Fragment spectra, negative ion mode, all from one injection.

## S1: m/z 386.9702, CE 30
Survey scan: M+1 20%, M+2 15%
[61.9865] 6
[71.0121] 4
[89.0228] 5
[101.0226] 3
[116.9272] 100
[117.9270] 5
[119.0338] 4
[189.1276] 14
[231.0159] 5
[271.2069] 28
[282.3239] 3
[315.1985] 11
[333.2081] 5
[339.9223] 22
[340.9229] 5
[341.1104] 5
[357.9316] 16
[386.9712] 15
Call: Likely inorganic or metal-containing ion. Eluted at 617 s.

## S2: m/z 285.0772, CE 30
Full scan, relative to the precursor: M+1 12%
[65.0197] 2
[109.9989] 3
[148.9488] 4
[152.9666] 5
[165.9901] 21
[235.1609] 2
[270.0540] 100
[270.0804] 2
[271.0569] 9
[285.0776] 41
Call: Reads as iron adduct ion (FeC13H20NONa-). Eluted at 621 s.

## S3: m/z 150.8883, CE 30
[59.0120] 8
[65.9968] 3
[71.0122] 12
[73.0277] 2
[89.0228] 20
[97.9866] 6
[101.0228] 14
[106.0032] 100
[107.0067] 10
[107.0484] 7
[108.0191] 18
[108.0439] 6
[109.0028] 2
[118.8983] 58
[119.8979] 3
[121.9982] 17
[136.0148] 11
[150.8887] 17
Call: Formula: undetermined. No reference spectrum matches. The spectrum may be mixed. Eluted at 626 s.

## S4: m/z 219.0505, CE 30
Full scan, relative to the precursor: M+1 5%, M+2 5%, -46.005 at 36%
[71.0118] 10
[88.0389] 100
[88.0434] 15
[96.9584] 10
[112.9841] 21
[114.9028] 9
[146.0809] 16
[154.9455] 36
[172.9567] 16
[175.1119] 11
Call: By mass alone: 88.0389 C3H6NO2-, 71.0118 C3H3O2-. Formula: undetermined. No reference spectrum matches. Eluted at 628 s.

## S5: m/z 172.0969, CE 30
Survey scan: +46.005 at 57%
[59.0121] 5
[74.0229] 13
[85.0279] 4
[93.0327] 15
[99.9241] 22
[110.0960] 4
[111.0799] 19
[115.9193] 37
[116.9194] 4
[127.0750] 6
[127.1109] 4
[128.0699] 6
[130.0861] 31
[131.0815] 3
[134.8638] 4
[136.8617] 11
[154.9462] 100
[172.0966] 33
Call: Likely formula C8H15NO3 ([M-H]-, ion C8H14NO3-). Some main peaks are unassigned, so the spectrum may be mixed. Eluted at 628 s.

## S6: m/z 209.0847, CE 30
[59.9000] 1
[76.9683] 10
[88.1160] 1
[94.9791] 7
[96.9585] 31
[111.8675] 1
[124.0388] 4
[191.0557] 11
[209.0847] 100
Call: Best ion formula, uncertain: C8H17O4S-. The spectrum may be mixed. Eluted at 628 s.
Peaks:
76.9683: CHO2S-
94.9791: CH3O3S-
96.9585: HO4S-
209.0847: C8H17O4S- (precursor)
Candidates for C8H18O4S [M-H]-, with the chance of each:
2-Ethylhexyl sulfate, CCCCC(CC)COS(=O)(=O)O (13%)
Octyl sulfate, CCCCCCCCOS(=O)(=O)O (3%)
not listed (84%)

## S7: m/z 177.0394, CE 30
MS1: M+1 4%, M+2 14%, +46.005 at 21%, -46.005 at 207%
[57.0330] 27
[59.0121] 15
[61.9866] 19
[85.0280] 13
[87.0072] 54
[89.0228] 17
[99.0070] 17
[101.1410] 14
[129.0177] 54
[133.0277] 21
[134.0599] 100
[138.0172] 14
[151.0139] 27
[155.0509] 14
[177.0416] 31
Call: The ion is C6H9O6-. Eluted at 629 s.
Peaks:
57.0330: C3H5O-
59.0121: C2H3O2-
85.0280: C4H5O2- (loss of C2H4O4)
87.0072: C3H3O3- (loss of C3H6O3)
89.0228: C3H5O3- (loss of C3H4O3)
99.0070: C4H3O3- (loss of C2H6O3)
129.0177: C5H5O4- (loss of CH4O2)

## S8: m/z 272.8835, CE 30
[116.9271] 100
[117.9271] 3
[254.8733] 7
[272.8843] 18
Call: Likely inorganic or metal-containing ion. Eluted at 629 s.

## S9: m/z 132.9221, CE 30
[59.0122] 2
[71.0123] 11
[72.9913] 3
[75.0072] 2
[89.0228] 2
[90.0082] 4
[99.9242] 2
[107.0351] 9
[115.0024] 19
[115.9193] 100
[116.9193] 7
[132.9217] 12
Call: Formula: undetermined. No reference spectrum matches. The spectrum may be mixed. Eluted at 629 s.

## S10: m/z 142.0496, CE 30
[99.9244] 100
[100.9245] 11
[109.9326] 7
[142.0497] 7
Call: Likely inorganic or metal-containing ion. The spectrum may be mixed. Eluted at 630 s.

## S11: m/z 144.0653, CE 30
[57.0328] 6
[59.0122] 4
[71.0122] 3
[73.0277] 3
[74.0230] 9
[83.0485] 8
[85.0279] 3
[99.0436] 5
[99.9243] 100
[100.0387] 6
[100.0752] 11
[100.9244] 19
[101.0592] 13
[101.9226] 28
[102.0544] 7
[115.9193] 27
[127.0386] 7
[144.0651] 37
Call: The ion is C6H10NO3-. The spectrum may be mixed. Eluted at 631 s.

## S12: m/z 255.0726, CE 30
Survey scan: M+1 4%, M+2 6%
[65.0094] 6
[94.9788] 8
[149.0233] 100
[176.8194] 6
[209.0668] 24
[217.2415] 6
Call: Neutral losses: CH2O2 to 209.0668. Formula candidates: C9H11N4O5-, score 0.59; C7H16N2O6P-, score 0.10. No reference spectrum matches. Eluted at 631 s.

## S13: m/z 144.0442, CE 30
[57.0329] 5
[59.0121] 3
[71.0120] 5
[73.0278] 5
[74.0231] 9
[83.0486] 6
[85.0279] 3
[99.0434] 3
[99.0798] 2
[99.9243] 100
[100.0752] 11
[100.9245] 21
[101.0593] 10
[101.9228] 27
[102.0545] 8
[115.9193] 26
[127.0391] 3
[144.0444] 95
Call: Formula: undetermined. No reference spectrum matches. The spectrum may be mixed. Eluted at 632 s.

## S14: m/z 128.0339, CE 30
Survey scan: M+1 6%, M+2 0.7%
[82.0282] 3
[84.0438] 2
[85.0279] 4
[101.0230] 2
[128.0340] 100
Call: Best ion formula, uncertain: C5H6NO3-. This scan alone may not settle the call. Eluted at 632 s.
Peaks:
82.0282: C4H4NO- (loss of CH2O2)
84.0438: C4H6NO- (loss of CO2)
85.0279: C4H5O2- (loss of HNCO)
101.0230: C4H5O3- (loss of HCN)
128.0340: C5H6NO3- (precursor)

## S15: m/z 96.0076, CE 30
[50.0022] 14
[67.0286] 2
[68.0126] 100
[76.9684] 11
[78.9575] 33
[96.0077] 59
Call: Neutral losses: CO to 68.0126, CH2O2 to 50.0022. By mass alone: 68.0126 C3H2NO-. Formula: undetermined. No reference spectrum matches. Eluted at 632 s.

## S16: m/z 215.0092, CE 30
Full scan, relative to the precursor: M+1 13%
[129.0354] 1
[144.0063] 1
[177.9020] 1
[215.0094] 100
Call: Likely inorganic or metal-containing ion. This scan alone may not settle the call. Eluted at 634 s.

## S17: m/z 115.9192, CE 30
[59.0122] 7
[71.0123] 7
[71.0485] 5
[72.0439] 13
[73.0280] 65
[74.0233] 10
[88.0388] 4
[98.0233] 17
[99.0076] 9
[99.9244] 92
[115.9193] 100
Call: Formula: undetermined. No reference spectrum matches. The spectrum may be mixed. Eluted at 634 s.

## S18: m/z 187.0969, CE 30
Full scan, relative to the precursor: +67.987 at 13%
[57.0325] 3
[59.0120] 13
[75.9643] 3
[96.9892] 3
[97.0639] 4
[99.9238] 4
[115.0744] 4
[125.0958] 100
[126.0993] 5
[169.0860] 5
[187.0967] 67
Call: Tentatively Azelaic acid, O=C(O)CCCCCCCC(=O)O (C9H16O4, [M-H]-). Class: Fatty Acyls. Eluted at 635 s.
Peaks:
59.0120: C2H3O2-
97.0639: C6H9O- (loss of C3H6O3)
115.0744: C6H11O2- (loss of C3H4O2)
125.0958: C8H13O- (loss of CH2O3)
169.0860: C9H13O3- (loss of H2O)
187.0967: C9H15O4- (precursor)
Candidates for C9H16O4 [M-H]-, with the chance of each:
Azelaic acid, O=C(O)CCCCCCCC(=O)O (54%)
3-ethylheptanedioic acid, CCC(CCCC(=O)O)CC(=O)O (6%)
3,4-dimethylheptanedioic acid, CC(CCC(=O)O)C(C)CC(=O)O (5%)
not listed (35%)

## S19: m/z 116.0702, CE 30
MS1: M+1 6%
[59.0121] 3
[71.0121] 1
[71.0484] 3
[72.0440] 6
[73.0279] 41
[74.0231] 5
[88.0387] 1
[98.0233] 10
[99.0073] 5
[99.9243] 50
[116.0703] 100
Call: Likely formula C5H11NO2 ([M-H]-, ion C5H10NO2-). Eluted at 635 s.

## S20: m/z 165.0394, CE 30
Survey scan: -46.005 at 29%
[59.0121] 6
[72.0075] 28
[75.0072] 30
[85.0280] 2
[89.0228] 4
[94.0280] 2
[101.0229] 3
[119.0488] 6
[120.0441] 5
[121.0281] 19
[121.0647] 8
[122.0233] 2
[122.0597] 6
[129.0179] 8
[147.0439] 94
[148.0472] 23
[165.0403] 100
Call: The ion is C5H9O6-. Eluted at 636 s.

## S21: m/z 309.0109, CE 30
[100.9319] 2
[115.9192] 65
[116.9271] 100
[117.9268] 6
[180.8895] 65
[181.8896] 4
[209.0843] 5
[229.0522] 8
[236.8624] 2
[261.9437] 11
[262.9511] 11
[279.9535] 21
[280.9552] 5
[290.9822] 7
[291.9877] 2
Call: Likely inorganic or metal-containing ion. The spectrum may be mixed. Eluted at 636 s.

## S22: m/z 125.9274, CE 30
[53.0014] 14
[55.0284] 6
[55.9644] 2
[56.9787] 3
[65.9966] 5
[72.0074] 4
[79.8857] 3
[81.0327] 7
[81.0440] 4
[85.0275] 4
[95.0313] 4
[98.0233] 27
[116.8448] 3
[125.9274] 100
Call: Formula: undetermined. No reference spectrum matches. The spectrum may be mixed. Eluted at 637 s.

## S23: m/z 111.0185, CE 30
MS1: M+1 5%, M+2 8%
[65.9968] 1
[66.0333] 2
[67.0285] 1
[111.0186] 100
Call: Best ion formula, uncertain: C4H3N2O2-. Eluted at 637 s.

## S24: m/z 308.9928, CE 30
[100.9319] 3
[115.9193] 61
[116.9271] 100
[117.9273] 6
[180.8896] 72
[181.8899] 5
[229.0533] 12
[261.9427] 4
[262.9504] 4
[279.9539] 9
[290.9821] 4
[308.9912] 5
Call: Likely inorganic or metal-containing ion. The spectrum may be mixed. Eluted at 637 s.

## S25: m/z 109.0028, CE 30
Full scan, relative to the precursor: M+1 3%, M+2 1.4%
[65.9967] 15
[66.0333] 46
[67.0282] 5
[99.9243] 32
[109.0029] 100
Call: Best ion formula, uncertain: C4HN2O2-. Possibly formed in the source. Eluted at 638 s.

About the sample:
Organism or sample type: Mus musculus
MS platform: Thermo Q Exactive Orbitrap
Method: negative mode
Strain: C57BL/6
Treatment: unilateral ischemia-reperfusion (UIR)
Time: day 21 after surgery
Material: kidney
Sample: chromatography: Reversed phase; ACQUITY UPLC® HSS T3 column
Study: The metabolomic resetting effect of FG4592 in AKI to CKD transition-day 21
